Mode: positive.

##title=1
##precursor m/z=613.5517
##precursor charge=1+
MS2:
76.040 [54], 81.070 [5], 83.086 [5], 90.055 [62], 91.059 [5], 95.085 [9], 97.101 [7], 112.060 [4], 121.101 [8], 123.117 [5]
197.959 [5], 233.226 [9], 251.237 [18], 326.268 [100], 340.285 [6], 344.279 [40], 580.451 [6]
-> Candidate ion formulas, none certain: C36H73N2O5+ (86% of fragment height). Assuming C36H73N2O5+: main product ions: 344.279 C19H38NO4+, 340.285 C20H38NO3+, 326.268 C19H36NO3+, 251.237 C17H31O+, 233.226 C17H29+, 123.117 C9H15+, 121.101 C9H13+, 97.101 C7H13+, 95.085 C7H11+, 90.055 C3H8NO2+, 83.086 C6H11+, 81.070 C6H9+, 76.040 C2H6NO2+. Observed at 11.4 min.

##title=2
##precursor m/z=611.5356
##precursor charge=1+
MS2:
81.070 [2], 82.033 [2], 90.055 [100] "C3H8NO2+", 95.086 [8] "C7H11+", 97.101 [3], 108.062 [2], 109.101 [3], 111.933 [2], 121.101 [4], 207.841 [2]
233.227 [4], 251.236 [2], 280.262 [8] "C18H34NO+", 340.285 [65] "C20H38NO3+", 340.724 [2], 358.295 [23] "C20H40NO4+", 396.020 [3]
-> Ion formula probably C36H71N2O5+. Confidence 0.68. Observed at 11.6 min.

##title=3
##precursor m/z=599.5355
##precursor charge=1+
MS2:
81.070 [5] "C6H9+", 83.086 [2], 90.055 [100] "C3H8NO2+", 93.070 [1], 95.086 [2], 97.102 [4], 102.977 [1], 121.101 [8] "C9H13+", 123.116 [1], 135.117 [6] "C10H15+"
149.132 [2], 186.787 [1], 207.806 [1], 219.211 [3], 230.115 [1], 237.221 [14] "C16H29O+", 239.727 [1], 266.247 [7] "C17H32NO+", 294.242 [5] "C18H32NO2+", 308.257 [2]
326.269 [58] "C19H36NO3+", 337.161 [1], 340.284 [2], 344.279 [22] "C19H38NO4+", 403.000 [1], 495.684 [2], 574.886 [1]
-> Tentatively 2-(9-hexadecanoyloxyheptadecanoylamino)acetic acid, CCCCCCCCCCCCCCCC(=O)OC(CCCCCCCC)CCCCCCCC(=O)NCC(=O)O or a related isomer (C35H67NO5, [M+NH4]+). Likely class: Carboxylic acids and derivatives. Confidence 0.52. Observed at 12.2 min.

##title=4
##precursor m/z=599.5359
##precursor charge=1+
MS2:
76.039 [15] "C2H6NO2+", 81.070 [8] "C6H9+", 83.086 [9] "C6H11+", 90.055 [100] "C3H8NO2+", 95.085 [4], 97.101 [7] "C7H13+", 109.101 [3], 111.117 [2], 121.101 [8] "C9H13+", 122.919 [2]
135.117 [7] "C10H15+", 137.133 [2], 149.132 [3], 186.986 [2], 190.208 [2], 212.105 [2], 219.211 [3], 237.222 [20] "C16H29O+", 251.237 [2], 266.247 [7] "C17H32NO+"
294.245 [3], 312.252 [10] "C18H34NO3+", 326.269 [88] "C19H36NO3+", 330.262 [2], 344.280 [36] "C19H38NO4+", 411.677 [2]
-> Tentatively 2-(9-hexadecanoyloxyheptadecanoylamino)acetic acid, CCCCCCCCCCCCCCCC(=O)OC(CCCCCCCC)CCCCCCCC(=O)NCC(=O)O or a related isomer (C35H67NO5, [M+NH4]+). Likely class: Carboxylic acids and derivatives. Confidence 0.52. Observed at 11.4 min.

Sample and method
Source given for the study: environmental samples
Mass spectrometer: Q Exactive
Study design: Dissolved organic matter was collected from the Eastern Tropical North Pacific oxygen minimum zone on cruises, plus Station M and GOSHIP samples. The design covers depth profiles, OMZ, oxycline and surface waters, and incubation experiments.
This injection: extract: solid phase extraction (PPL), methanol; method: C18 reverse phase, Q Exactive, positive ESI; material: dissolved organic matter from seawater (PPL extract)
Study: Lab ETNP 2017 and 2018
Keywords: DOM, marine metabolomes
Accession: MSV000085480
